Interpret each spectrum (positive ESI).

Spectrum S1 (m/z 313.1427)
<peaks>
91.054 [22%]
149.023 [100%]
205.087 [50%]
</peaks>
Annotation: [M+H]+ of C19H20O4; probably Benzyl butyl phthalate, CCCCOC(=O)c1ccccc1C(=O)OCc1ccccc1 or a near isomer. Likely class: Benzene and substituted derivatives. (p = 0.81). Observed at 7.8 min.
Possible structures for C19H20O4 [M+H]+ (probability): 45% Benzyl butyl phthalate, CCCCOC(=O)c1ccccc1C(=O)OCc1ccccc1 | 55% not listed
Peak assignments: 149.023 C8H5O3+ (loss of C11H16O) | 91.054 C7H7+

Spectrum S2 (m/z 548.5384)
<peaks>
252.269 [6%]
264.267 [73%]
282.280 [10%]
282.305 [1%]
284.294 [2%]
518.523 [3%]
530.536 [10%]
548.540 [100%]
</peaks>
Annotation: Composition C36H70NO2+; not identified further. This ion alone may not settle the call. Observed at 7.4 min.

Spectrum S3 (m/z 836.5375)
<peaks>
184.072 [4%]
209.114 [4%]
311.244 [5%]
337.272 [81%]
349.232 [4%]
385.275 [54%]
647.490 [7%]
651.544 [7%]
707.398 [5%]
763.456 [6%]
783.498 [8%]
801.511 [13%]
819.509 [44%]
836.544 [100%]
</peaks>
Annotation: Composition C46H79NO10P+; not identified further. Observed at 4.6 min.

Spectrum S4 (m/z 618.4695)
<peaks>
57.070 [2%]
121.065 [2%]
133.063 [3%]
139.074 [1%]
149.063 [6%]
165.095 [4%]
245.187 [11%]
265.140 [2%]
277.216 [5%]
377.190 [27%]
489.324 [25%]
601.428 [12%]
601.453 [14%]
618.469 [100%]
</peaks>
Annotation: Small ions: 121.065 C8H9O+, 57.070 C4H9+. Observed at 4.7 min.

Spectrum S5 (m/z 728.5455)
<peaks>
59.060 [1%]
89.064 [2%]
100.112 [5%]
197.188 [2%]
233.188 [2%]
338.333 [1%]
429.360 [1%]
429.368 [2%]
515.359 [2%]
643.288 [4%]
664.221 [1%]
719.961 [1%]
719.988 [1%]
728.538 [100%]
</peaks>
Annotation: Small ions: 100.112 C6H14N+, 59.060 C2H7N2+. Observed at 4.9 min.

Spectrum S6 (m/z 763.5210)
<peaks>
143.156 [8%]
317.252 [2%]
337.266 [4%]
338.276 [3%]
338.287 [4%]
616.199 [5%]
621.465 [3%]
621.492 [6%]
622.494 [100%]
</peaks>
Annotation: Ion C39H76N2O10P+, likely [M+NH4]+ of C39H72NO10P; structure open. (p = 0.72). Observed at 5.5 min.

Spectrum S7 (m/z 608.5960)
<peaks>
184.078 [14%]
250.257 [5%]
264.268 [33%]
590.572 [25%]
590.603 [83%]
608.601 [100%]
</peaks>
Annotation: Ion formula probably C39H78NO3+. Observed at 8.2 min.

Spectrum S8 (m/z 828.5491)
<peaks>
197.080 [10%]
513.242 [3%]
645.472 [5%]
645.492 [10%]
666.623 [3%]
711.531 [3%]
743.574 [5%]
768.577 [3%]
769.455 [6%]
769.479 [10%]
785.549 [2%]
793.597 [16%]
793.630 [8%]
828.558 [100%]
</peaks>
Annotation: Ion formula probably C46H80NNaO8P+. Observed at 7.8 min.

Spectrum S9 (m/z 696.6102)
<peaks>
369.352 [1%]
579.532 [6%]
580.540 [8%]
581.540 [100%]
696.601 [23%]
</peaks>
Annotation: Ion C42H82NO6+, likely [M+H]+ of C42H81NO6; structure open. (p = 0.86). Observed at 8.8 min.
Peak assignments: 579.532 C37H71O4+ (loss of C5H11NO2)

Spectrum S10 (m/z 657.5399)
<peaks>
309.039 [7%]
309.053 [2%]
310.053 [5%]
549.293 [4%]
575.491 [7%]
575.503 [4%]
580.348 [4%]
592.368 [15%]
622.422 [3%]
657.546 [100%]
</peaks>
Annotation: Composition C40H74NaO5+; not identified further. This ion alone may not settle the call. Observed at 8.3 min.

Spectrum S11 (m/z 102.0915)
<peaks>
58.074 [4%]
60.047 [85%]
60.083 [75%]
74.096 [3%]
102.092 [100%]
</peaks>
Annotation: Ion formula probably C5H12NO+. Observed at 5.4 min.

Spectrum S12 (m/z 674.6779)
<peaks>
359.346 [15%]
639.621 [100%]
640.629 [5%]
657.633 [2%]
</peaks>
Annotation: Reads as inorganic or metal-containing ion. (p = 0.80). Observed at 9.3 min.

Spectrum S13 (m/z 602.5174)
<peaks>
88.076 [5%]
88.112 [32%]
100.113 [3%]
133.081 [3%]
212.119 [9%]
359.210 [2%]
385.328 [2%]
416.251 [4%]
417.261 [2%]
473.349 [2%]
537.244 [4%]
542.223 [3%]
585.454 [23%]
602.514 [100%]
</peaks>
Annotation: Small ions: 100.113 C6H14N+, 88.112 C5H14N+, 88.076 C4H10NO+. Observed at 8.5 min.

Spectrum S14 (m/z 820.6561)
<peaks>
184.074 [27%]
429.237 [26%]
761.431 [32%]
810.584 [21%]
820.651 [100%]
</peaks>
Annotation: Ion formula probably C47H92NNaO6P+. This ion alone may not settle the call. (p = 0.56). Observed at 8.1 min.

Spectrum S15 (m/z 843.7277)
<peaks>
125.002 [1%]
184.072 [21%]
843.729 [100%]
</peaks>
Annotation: Composition C49H100N2O6P+; not identified further. This scan alone may not settle the call. Observed at 8.8 min.

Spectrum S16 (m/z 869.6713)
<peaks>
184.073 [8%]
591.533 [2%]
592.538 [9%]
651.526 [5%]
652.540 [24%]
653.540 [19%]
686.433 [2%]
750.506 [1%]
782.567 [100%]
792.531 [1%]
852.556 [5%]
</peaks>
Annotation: Ion C49H94N2O8P+, likely [M+NH4]+ of C49H90NO8P; structure open. (p = 0.79). Observed at 6.0 min.
Peak assignments: 782.567 C44H81NO8P+ (loss of C5H13N) | 653.540 C38H74N2O4P+ | 651.526 C38H72N2O4P+ | 184.073 C5H15NO4P+

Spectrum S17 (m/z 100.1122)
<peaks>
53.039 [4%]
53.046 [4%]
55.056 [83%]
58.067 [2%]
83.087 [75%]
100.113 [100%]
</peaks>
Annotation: Composition C6H14N+; not identified further. Observed at 5.3 min.

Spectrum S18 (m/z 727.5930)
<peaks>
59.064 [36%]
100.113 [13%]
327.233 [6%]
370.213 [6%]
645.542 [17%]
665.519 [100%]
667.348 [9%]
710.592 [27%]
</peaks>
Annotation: Ion formula probably C45H79N2O5+. This ion alone may not settle the call. Observed at 8.0 min.

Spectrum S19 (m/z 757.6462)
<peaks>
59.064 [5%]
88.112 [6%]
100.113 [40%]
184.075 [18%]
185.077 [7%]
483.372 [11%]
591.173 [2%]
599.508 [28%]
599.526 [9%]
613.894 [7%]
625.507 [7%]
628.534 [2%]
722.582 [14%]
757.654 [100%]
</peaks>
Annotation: Small ions: 100.113 C6H14N+, 88.112 C5H14N+. Observed at 9.0 min.

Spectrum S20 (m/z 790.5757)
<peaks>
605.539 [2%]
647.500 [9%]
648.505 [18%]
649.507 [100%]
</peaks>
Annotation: Ion formula probably C46H81NO7P+. Likely class: Glycerophospholipids. (p = 0.82). Observed at 5.9 min.
Peak assignments: 647.500 C36H72O7P+ (loss of C10H9N)

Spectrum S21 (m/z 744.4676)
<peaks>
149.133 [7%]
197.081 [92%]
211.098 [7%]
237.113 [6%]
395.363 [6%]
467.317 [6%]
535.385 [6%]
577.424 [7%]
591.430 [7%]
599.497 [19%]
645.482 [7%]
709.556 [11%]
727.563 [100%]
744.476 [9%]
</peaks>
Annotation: Small ions: 149.133 C11H17+. Observed at 8.8 min.

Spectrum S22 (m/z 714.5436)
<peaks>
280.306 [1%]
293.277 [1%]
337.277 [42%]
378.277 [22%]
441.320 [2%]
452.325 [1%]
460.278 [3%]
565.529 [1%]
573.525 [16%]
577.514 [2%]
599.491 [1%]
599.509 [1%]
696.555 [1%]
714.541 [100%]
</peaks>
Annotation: Ion formula probably C40H77NO7P+. Observed at 7.0 min.
Peak assignments: 714.541 precursor | 573.525 C38H69O3+ (loss of C2H8NO4P) | 378.277 C19H41NO4P+ | 337.277 C24H35N+•

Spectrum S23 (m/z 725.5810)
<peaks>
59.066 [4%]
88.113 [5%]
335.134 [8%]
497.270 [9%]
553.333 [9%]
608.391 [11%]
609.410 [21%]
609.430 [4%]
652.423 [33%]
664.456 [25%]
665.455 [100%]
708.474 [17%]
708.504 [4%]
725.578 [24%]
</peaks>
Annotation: Composition C45H77N2O5+; not identified further. This ion alone may not settle the call. Much of the strong signal is not assigned to this ion. Observed at 7.6 min.

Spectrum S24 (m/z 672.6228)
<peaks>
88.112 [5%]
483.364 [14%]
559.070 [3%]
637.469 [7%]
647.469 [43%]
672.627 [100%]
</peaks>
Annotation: Ion formula probably C42H83NNaO3+. This ion alone may not settle the call. Observed at 9.0 min.

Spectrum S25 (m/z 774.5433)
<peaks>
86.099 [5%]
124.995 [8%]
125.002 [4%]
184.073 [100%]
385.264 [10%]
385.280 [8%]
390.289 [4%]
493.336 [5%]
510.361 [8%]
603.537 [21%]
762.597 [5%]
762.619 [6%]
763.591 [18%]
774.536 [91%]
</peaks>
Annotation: Ion formula probably C43H78NNaO7P+. Likely class: Glycerophospholipids. This ion alone may not settle the call. (p = 0.86). Observed at 7.3 min.
Peak assignments: 774.536 precursor | 603.537 C39H71O4+ (loss of C4H7NNaO3P)

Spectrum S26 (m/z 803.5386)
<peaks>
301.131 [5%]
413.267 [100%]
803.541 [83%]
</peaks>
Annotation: Ion formula probably C48H76NaO8+. This scan alone may not settle the call. (p = 0.83). Observed at 9.2 min.

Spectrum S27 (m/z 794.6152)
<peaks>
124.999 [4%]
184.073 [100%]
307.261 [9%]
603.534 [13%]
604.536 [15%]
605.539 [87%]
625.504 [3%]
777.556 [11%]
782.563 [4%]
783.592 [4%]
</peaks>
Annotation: Ion formula probably C45H85N3O6P+. (p = 0.59). Observed at 5.9 min.
Peak assignments: 605.539 C34H74N2O4P+ (loss of C11H11NO2)

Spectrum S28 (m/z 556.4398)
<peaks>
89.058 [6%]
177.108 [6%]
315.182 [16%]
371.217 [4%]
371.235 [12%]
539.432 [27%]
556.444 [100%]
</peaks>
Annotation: Ion C28H62NO9+, likely [M+NH4]+ of C28H58O9; structure open. Observed at 5.5 min.

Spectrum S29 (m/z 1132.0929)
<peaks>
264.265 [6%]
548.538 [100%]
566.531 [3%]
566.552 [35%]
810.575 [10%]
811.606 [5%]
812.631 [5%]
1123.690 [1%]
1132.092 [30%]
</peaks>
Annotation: Ion formula probably C72H143N2O6+. Much of the strong signal is not assigned to this ion. Observed at 7.4 min.

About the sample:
Sample origin: Rattus norvegicus
Sample: treatment: rest (no exercise); method: positive mode; material: isolated skeletal muscle mitochondria (gastrocnemius); strain: high capacity runner (HCR)
Title: Metabolomics Workbench ST000671 - GNPS - LCR/HCR rat mitochondrial study
Accession: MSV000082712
